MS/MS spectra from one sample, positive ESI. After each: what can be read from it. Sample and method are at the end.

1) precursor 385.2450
moz: 112.086; rel_int: 28.3; assignment: C5H10N3+
moz: 116.070; rel_int: 23.7; assignment: C5H10NO2+
moz: 130.098; rel_int: 13.0; assignment: C5H12N3O+
moz: 158.091; rel_int: 31.2; assignment: C6H12N3O2+
moz: 175.118; rel_int: 99.2; assignment: C6H15N4O2+
moz: 176.123; rel_int: 14.9
moz: 210.151; rel_int: 18.0; assignment: C12H20NO2+
moz: 221.107; rel_int: 17.3
moz: 229.075; rel_int: 24.8
moz: 247.085; rel_int: 64.0
moz: 265.095; rel_int: 29.1
moz: 308.183; rel_int: 14.9; assignment: C17H26NO4+ loss of CH7N3O
moz: 350.206; rel_int: 15.8; assignment: C18H28N3O4+ loss of H2O + NH3
moz: 385.245; rel_int: 100.0; assignment: C18H33N4O5+ precursor
Likely formula C18H32N4O5 ([M+H]+, ion C18H33N4O5+). This scan alone may not settle the call. It comes off at 4.2 min.

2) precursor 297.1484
moz: 105.069; rel_int: 24.3; assignment: C8H9+
moz: 107.049; rel_int: 57.1; assignment: C7H7O+
moz: 133.064; rel_int: 100.0; assignment: C9H9O+
moz: 134.066; rel_int: 10.4
moz: 191.087; rel_int: 9.6; assignment: C15H11+
moz: 211.076; rel_int: 46.4; assignment: C14H11O2+ loss of C5H10O
moz: 215.022; rel_int: 19.6
moz: 219.081; rel_int: 13.7; assignment: C16H11O+ loss of C3H10O2
moz: 237.090; rel_int: 33.1; assignment: C16H13O2+ loss of C3H8O
moz: 238.097; rel_int: 8.3
moz: 249.090; rel_int: 13.7; assignment: C17H13O2+ loss of C2H8O
moz: 259.112; rel_int: 12.7
moz: 261.127; rel_int: 12.2; assignment: C19H17O+ loss of 2 H2O
moz: 277.120; rel_int: 17.7
Composition C19H21O3+; not identified further. This scan alone may not settle the call. It comes off at 4.2 min.

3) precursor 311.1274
moz: 105.034; rel_int: 4.6; assignment: C7H5O+
moz: 149.060; rel_int: 11.9; assignment: C9H9O2+
moz: 155.085; rel_int: 7.0; assignment: C12H11+
moz: 165.069; rel_int: 5.0; assignment: C13H9+
moz: 183.080; rel_int: 14.8; assignment: C13H11O+
moz: 211.075; rel_int: 100.0; assignment: C14H11O2+
moz: 212.079; rel_int: 14.0
moz: 225.091; rel_int: 8.9; assignment: C15H13O2+ loss of C4H6O2
moz: 253.085; rel_int: 8.8; assignment: C16H13O3+ loss of C3H6O
Likely formula C19H18O4 ([M+H]+, ion C19H19O4+). It comes off at 3.6 min.
Possible structures for C19H18O4 [M+H]+ (probability): O=C1CCc2ccc(O)c(c2)-c2cc(ccc2O)CCC(=O)C1 (in silico): 0.07; O=C1C=CC(O)Cc2ccc(O)c(c2)-c2cc(ccc2O)CC1: 0.06; none of these: 0.87

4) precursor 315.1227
moz: 105.033; rel_int: 32.6; assignment: C7H5O+
moz: 149.060; rel_int: 100.0; assignment: C9H9O2+
moz: 150.062; rel_int: 7.2
moz: 252.197; rel_int: 8.0
moz: 270.206; rel_int: 11.3
[M+H]+ of C18H18O5; best candidate, uncertain: Diethylene glycol dibenzoate, O=C(OCCOCCOC(=O)c1ccccc1)c1ccccc1. It comes off at 3.4 min.
Possible structures for C18H18O5 [M+H]+ (probability): Diethylene glycol dibenzoate, O=C(OCCOCCOC(=O)c1ccccc1)c1ccccc1: 0.55; none of these: 0.45

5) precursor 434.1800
moz: 123.044; rel_int: 14.1; assignment: C7H7O2+
moz: 139.039; rel_int: 10.7; assignment: C7H7O3+
moz: 147.044; rel_int: 11.0; assignment: C9H7O2+
moz: 151.038; rel_int: 89.5; assignment: C8H7O3+
moz: 152.043; rel_int: 7.2
moz: 163.038; rel_int: 3.8
moz: 165.054; rel_int: 10.9; assignment: C9H9O3+
moz: 181.049; rel_int: 9.6; assignment: C9H9O4+
moz: 193.050; rel_int: 4.1; assignment: C10H9O4+
moz: 207.064; rel_int: 6.9; assignment: C11H11O4+
moz: 285.075; rel_int: 8.5; assignment: C16H13O5+
moz: 303.086; rel_int: 100.0; assignment: C16H15O6+
moz: 304.089; rel_int: 17.2
moz: 305.092; rel_int: 3.3
Ion formula probably C22H28NO8+. It comes off at 2.9 min.

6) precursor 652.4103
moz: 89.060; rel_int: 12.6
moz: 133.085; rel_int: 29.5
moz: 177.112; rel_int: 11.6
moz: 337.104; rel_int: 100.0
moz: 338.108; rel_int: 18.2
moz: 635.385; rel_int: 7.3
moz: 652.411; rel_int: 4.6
Ion formula probably C28H62NO15+. It comes off at 3.5 min.

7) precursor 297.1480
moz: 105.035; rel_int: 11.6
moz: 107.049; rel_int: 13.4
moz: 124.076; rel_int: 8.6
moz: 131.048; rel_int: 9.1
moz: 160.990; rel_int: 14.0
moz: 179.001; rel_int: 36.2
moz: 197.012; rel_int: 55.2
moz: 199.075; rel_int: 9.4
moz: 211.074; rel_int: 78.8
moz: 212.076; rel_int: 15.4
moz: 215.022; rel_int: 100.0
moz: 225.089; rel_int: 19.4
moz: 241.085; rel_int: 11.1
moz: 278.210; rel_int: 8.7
Composition C19H21O3+; not identified further. This scan alone may not settle the call. Much of the strong signal is not assigned to this ion. It comes off at 3.9 min.

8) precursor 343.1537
moz: 105.034; rel_int: 91.7; assignment: C7H5O+
moz: 105.069; rel_int: 3.2
moz: 106.037; rel_int: 8.1
moz: 111.080; rel_int: 3.5
moz: 147.115; rel_int: 3.1
moz: 153.090; rel_int: 4.8; assignment: C9H13O2+
moz: 163.075; rel_int: 100.0; assignment: C10H11O2+
moz: 164.078; rel_int: 7.8
moz: 215.020; rel_int: 3.5
moz: 278.213; rel_int: 7.3
moz: 296.223; rel_int: 15.1
moz: 297.223; rel_int: 3.5
Likely formula C20H22O5 ([M+H]+, ion C20H23O5+). It comes off at 3.9 min.
Possible structures for C20H22O5 [M+H]+ (probability): Di(propylene glycol) dibenzoate, CC(COCC(C)OC(=O)c1ccccc1)OC(=O)c1ccccc1: 0.30; 2-(2-benzoyloxypropoxy)propyl benzoate, CC(COC(=O)c1ccccc1)OCC(C)OC(=O)c1ccccc1: 0.16; 3-(3-benzoyloxypropoxy)propyl benzoate, O=C(OCCCOCCCOC(=O)c1ccccc1)c1ccccc1: 0.12; 2-(1-benzoyloxypropan-2-yloxy)propyl benzoate, CC(COC(=O)c1ccccc1)OC(C)COC(=O)c1ccccc1: 0.08; none of these: 0.34

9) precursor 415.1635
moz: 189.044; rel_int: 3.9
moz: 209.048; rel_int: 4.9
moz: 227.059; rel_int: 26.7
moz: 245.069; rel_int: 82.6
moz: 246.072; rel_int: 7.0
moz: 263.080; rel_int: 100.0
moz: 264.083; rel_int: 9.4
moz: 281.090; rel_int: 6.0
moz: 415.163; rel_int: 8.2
Ion formula probably C19H27O10+. Possibly formed in the source. Much of the strong signal is not assigned to this ion. It comes off at 3.5 min.

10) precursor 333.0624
moz: 105.033; rel_int: 24.9; assignment: C7H5O+
moz: 149.060; rel_int: 100.0; assignment: C9H9O2+
moz: 150.063; rel_int: 10.6
moz: 333.064; rel_int: 3.7; assignment: C12H14N4NaO4S+ precursor
[M+Na]+ of C12H14N4O4S, probably Sulfadimethoxine, COc1cc(NS(=O)(=O)c2ccc(N)cc2)nc(OC)n1. Another ion of the same compound would help confirm this. It comes off at 3.9 min.

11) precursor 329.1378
moz: 105.033; rel_int: 26.6; assignment: C7H5O+
moz: 149.059; rel_int: 100.0; assignment: C9H9O2+
moz: 183.080; rel_int: 7.8; assignment: C13H11O+
moz: 199.075; rel_int: 11.4; assignment: C13H11O2+
moz: 211.075; rel_int: 45.6; assignment: C14H11O2+
moz: 219.080; rel_int: 5.9; assignment: C16H11O+
moz: 225.052; rel_int: 15.7; assignment: C14H9O3+
moz: 237.091; rel_int: 17.6; assignment: C16H13O2+ loss of C3H8O3
moz: 241.085; rel_int: 25.4; assignment: C15H13O3+ loss of C4H8O2
moz: 245.097; rel_int: 6.2; assignment: C18H13O+ loss of CH8O4
moz: 263.105; rel_int: 11.1; assignment: C18H15O2+ loss of CH6O3
moz: 284.221; rel_int: 9.2
moz: 291.101; rel_int: 8.6
moz: 293.118; rel_int: 10.5; assignment: C19H17O3+ loss of 2 H2O
Composition C19H21O5+; not identified further. This scan alone may not settle the call. It comes off at 3.5 min.

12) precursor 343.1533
moz: 105.033; rel_int: 74.7; assignment: C7H5O+
moz: 105.069; rel_int: 4.3; assignment: C8H9+
moz: 106.038; rel_int: 4.6
moz: 163.075; rel_int: 100.0; assignment: C10H11O2+
moz: 164.078; rel_int: 10.2
moz: 181.049; rel_int: 6.9; assignment: C9H9O4+
moz: 247.084; rel_int: 3.4
moz: 278.211; rel_int: 11.8
moz: 296.221; rel_int: 24.9
moz: 297.224; rel_int: 5.5
[M+H]+ of C20H22O5; a weak lead is Di(propylene glycol) dibenzoate, CC(COCC(C)OC(=O)c1ccccc1)OC(=O)c1ccccc1 or something close to it. Likely class: Benzene and substituted derivatives. It comes off at 3.8 min.
Possible structures for C20H22O5 [M+H]+ (probability): Di(propylene glycol) dibenzoate, CC(COCC(C)OC(=O)c1ccccc1)OC(=O)c1ccccc1: 0.45; 2-(2-benzoyloxypropoxy)propyl benzoate, CC(COC(=O)c1ccccc1)OCC(C)OC(=O)c1ccccc1: 0.12; 3-(3-benzoyloxypropoxy)propyl benzoate, O=C(OCCCOCCCOC(=O)c1ccccc1)c1ccccc1: 0.12; 3-(2-benzoyloxypropoxy)propyl benzoate, CC(COCCCOC(=O)c1ccccc1)OC(=O)c1ccccc1: 0.04; none of these: 0.27

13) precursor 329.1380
moz: 105.034; rel_int: 3.1
moz: 149.060; rel_int: 8.9; assignment: C9H9O2+
moz: 155.085; rel_int: 4.1; assignment: C12H11+
moz: 165.070; rel_int: 3.3
moz: 183.080; rel_int: 9.5; assignment: C13H11O+
moz: 211.075; rel_int: 100.0; assignment: C14H11O2+
moz: 212.078; rel_int: 14.6
moz: 225.090; rel_int: 16.6; assignment: C15H13O2+
moz: 233.096; rel_int: 4.0
moz: 251.106; rel_int: 8.4; assignment: C17H15O2+ loss of C2H6O3
moz: 253.086; rel_int: 11.2; assignment: C16H13O3+ loss of C3H8O2
moz: 275.106; rel_int: 4.0
[M+H]+ of C19H20O5; a weak lead is O=C1CCc2ccc(O)c(c2)-c2cc(ccc2O)CC(O)C(O)C1 or something close to it. It comes off at 3.6 min.
Possible structures for C19H20O5 [M+H]+ (probability): O=C1CCc2ccc(O)c(c2)-c2cc(ccc2O)CC(O)C(O)C1: 0.34; Casuarinondiol, O=C1CCC(O)Cc2ccc(O)c(c2)-c2cc(ccc2O)CC1O: 0.05; none of these: 0.61

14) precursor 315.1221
moz: 105.033; rel_int: 40.9; assignment: C7H5O+
moz: 149.060; rel_int: 100.0; assignment: C9H9O2+
moz: 150.062; rel_int: 9.6
moz: 225.091; rel_int: 16.4; assignment: C15H13O2+ loss of C3H6O3
[M+H]+ of C18H18O5; best candidate, uncertain: Diethylene glycol dibenzoate, O=C(OCCOCCOC(=O)c1ccccc1)c1ccccc1. It comes off at 3.2 min.
Possible structures for C18H18O5 [M+H]+ (probability): Diethylene glycol dibenzoate, O=C(OCCOCCOC(=O)c1ccccc1)c1ccccc1: 0.55; none of these: 0.45

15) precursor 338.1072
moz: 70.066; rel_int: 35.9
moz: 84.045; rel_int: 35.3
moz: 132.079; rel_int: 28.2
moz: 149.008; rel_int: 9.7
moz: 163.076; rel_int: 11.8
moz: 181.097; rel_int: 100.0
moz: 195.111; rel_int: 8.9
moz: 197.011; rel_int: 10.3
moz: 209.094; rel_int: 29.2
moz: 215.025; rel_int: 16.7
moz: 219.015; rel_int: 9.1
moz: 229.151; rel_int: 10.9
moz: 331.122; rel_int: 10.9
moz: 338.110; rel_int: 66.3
Fragments with one fitting formula: 84.045 C4H6NO+, 70.066 C4H8N+. Possible markers: 84.045 (glutamate or glutamine fragment), 70.066 (proline immonium). No confident formula. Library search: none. It comes off at 2.9 min.

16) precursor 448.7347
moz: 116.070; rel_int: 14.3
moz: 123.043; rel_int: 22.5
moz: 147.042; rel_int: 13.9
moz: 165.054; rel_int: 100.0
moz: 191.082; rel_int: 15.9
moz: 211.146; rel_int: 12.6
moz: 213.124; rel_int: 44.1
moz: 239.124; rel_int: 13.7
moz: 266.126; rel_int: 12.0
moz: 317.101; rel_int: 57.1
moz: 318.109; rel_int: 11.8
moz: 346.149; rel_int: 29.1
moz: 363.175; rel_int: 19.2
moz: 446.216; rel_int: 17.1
Fragments with one fitting formula: 116.070 C5H10NO2+. No confident formula. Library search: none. It comes off at 3.0 min.

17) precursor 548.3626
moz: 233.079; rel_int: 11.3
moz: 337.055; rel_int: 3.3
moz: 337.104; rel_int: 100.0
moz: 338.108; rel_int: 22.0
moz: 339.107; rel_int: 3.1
Composition C24H54NO12+; not identified further. This scan alone may not settle the call. Much of the strong signal is not assigned to this ion. It comes off at 3.3 min.

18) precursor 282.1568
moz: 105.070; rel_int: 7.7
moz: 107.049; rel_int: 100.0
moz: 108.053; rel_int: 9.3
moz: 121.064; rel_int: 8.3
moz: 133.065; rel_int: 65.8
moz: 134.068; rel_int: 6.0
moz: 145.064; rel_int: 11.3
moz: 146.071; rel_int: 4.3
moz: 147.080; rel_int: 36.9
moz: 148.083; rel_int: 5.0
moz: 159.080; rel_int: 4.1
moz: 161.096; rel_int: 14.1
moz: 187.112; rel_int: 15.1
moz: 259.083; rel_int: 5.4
Ion formula probably C19H21O2+. What was isolated is the M+1 isotope of that ion. It comes off at 4.0 min.

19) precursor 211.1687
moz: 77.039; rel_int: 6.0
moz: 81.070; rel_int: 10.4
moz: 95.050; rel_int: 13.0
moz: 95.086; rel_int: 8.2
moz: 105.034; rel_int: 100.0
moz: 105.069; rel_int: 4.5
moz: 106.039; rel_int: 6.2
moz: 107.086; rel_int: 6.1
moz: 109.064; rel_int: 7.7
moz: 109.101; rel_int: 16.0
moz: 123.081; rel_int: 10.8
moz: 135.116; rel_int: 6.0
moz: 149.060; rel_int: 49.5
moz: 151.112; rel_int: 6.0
Composition C13H23O2+; not identified further. It comes off at 4.1 min.

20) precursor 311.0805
moz: 92.050; rel_int: 20.4; assignment: C6H6N+
moz: 108.044; rel_int: 36.2; assignment: C6H6NO+
moz: 127.050; rel_int: 3.5
moz: 141.053; rel_int: 3.6
moz: 154.061; rel_int: 10.9; assignment: C6H8N3O2+
moz: 155.069; rel_int: 7.5
moz: 156.011; rel_int: 41.3; assignment: C6H6NO2S+
moz: 156.077; rel_int: 100.0; assignment: C6H10N3O2+
moz: 157.079; rel_int: 7.3
moz: 173.058; rel_int: 7.7
moz: 218.023; rel_int: 7.6; assignment: C6H8N3O4S+ loss of C6H7N
moz: 230.080; rel_int: 4.7
moz: 245.103; rel_int: 12.5; assignment: C12H13N4O2+ loss of H2O2S
moz: 311.080; rel_int: 18.1; assignment: C12H15N4O4S+ precursor
[M+H]+ of C12H14N4O4S, probably Sulfadimethoxine, COc1cc(NS(=O)(=O)c2ccc(N)cc2)nc(OC)n1. Likely class: Benzene and substituted derivatives. It comes off at 3.9 min.
Possible structures for C12H14N4O4S [M+H]+ (probability): Sulfadimethoxine, COc1cc(NS(=O)(=O)c2ccc(N)cc2)nc(OC)n1: 0.79; sulphamoprine, COc1cc(OC)nc(NS(=O)(=O)c2ccc(N)cc2)n1: 0.09; Sulfadoxine, COc1ncnc(NS(=O)(=O)c2ccc(N)cc2)c1OC: 0.05; none of these: 0.07

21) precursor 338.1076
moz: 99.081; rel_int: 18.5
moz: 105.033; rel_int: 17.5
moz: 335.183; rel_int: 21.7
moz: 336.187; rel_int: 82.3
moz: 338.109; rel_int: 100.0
Ion formula probably C18H18NaO5+. What was isolated is the M+1 isotope of that ion. It comes off at 4.3 min.

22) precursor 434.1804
moz: 123.043; rel_int: 10.4; assignment: C7H7O2+
moz: 139.038; rel_int: 11.3; assignment: C7H7O3+
moz: 147.043; rel_int: 11.4; assignment: C9H7O2+
moz: 151.038; rel_int: 100.0; assignment: C8H7O3+
moz: 152.042; rel_int: 12.8
moz: 153.054; rel_int: 5.0; assignment: C8H9O3+
moz: 163.040; rel_int: 5.9; assignment: C9H7O3+
moz: 165.056; rel_int: 8.4; assignment: C9H9O3+
moz: 181.050; rel_int: 10.3; assignment: C9H9O4+
moz: 193.049; rel_int: 6.8; assignment: C10H9O4+
moz: 207.064; rel_int: 12.2; assignment: C11H11O4+
moz: 285.070; rel_int: 8.6
moz: 303.085; rel_int: 82.4; assignment: C16H15O6+
moz: 304.088; rel_int: 11.9
Ion formula probably C22H28NO8+. It comes off at 2.9 min.

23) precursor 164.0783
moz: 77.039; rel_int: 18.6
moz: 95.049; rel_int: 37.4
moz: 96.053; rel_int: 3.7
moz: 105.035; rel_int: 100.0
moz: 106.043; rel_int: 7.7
Composition C10H11O2+; not identified further. What was isolated is the M+1 isotope of that ion. It comes off at 4.5 min.

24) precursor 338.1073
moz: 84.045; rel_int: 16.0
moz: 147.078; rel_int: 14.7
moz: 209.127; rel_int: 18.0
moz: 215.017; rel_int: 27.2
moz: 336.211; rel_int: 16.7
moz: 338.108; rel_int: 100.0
Ion formula probably C18H18NaO5+. What was isolated is the M+1 isotope of that ion. It comes off at 3.2 min.

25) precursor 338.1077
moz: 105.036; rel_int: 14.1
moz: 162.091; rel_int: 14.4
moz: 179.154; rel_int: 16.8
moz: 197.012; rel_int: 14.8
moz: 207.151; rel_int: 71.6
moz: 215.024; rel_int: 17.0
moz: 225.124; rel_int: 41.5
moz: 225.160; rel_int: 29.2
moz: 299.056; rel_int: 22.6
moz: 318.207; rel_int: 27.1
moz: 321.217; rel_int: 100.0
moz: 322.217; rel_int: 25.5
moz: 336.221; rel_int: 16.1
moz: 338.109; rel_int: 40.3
Ion formula probably C18H18NaO5+. What was isolated is the M+1 isotope of that ion. It comes off at 3.8 min.

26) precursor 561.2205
moz: 105.035; rel_int: 6.1; assignment: C7H5O+
moz: 213.043; rel_int: 12.7; assignment: C6H13O6S+
moz: 231.054; rel_int: 44.2; assignment: C6H15O7S+
moz: 249.065; rel_int: 100.0
moz: 250.065; rel_int: 11.3
moz: 251.125; rel_int: 6.2
moz: 277.070; rel_int: 12.6
moz: 309.132; rel_int: 28.5
moz: 337.105; rel_int: 57.8
moz: 338.110; rel_int: 7.9
moz: 365.128; rel_int: 8.4
moz: 387.133; rel_int: 76.9; assignment: C18H27O5S2+
moz: 388.139; rel_int: 12.9
moz: 527.158; rel_int: 12.9
Ion formula probably C26H41O9S2+. Another ion of the same compound would help confirm this. It comes off at 3.0 min.

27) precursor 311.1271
moz: 105.034; rel_int: 36.1; assignment: C7H5O+
moz: 107.049; rel_int: 5.1; assignment: C7H7O+
moz: 149.060; rel_int: 74.0; assignment: C9H9O2+
moz: 151.041; rel_int: 4.0
moz: 155.083; rel_int: 4.6
moz: 165.070; rel_int: 4.1; assignment: C13H9+
moz: 179.084; rel_int: 5.2; assignment: C14H11+
moz: 183.079; rel_int: 18.2; assignment: C13H11O+
moz: 207.081; rel_int: 9.4; assignment: C15H11O+
moz: 211.075; rel_int: 100.0; assignment: C14H11O2+
moz: 212.079; rel_int: 15.4
moz: 225.091; rel_int: 50.9; assignment: C15H13O2+ loss of C4H6O2
moz: 235.081; rel_int: 4.1
moz: 253.085; rel_int: 5.7; assignment: C16H13O3+ loss of C3H6O
Likely formula C19H18O4 ([M+H]+, ion C19H19O4+). It comes off at 3.7 min.

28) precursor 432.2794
moz: 87.044; rel_int: 7.9; assignment: C4H7O2+
moz: 89.060; rel_int: 100.0; assignment: C4H9O2+
moz: 90.064; rel_int: 6.4
moz: 107.070; rel_int: 4.1; assignment: C4H11O3+
moz: 133.086; rel_int: 96.9; assignment: C6H13O3+
moz: 134.090; rel_int: 7.1
moz: 151.037; rel_int: 3.4
moz: 177.112; rel_int: 41.8; assignment: C8H17O4+
moz: 221.137; rel_int: 3.9
moz: 231.052; rel_int: 3.2
moz: 249.066; rel_int: 4.7
moz: 303.086; rel_int: 3.6
moz: 371.226; rel_int: 4.7; assignment: C16H35O9+ loss of C2H7NO
moz: 415.254; rel_int: 14.9; assignment: C18H39O10+ loss of NH3
[M+NH4]+ of C18H38O10, probably Nonaethylene glycol, OCCOCCOCCOCCOCCOCCOCCOCCOCCO. It comes off at 3.0 min.
Possible structures for C18H38O10 [M+NH4]+ (probability): Nonaethylene glycol, OCCOCCOCCOCCOCCOCCOCCOCCOCCO: 0.87; none of these: 0.13

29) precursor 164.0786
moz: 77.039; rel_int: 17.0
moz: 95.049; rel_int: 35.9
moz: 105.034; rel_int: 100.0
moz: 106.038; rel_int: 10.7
Composition C10H11O2+; not identified further. What was isolated is the M+1 isotope of that ion. It comes off at 4.4 min.

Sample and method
Organism or sample type: Homo sapiens
Instrument: maXis
Preparation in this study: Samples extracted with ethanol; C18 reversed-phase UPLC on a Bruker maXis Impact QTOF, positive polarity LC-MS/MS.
Clinical group: healthy late preterm infant
Method: C18 RP-UPLC maXis Impact positive mode
Material: oral cavity swab
Accession: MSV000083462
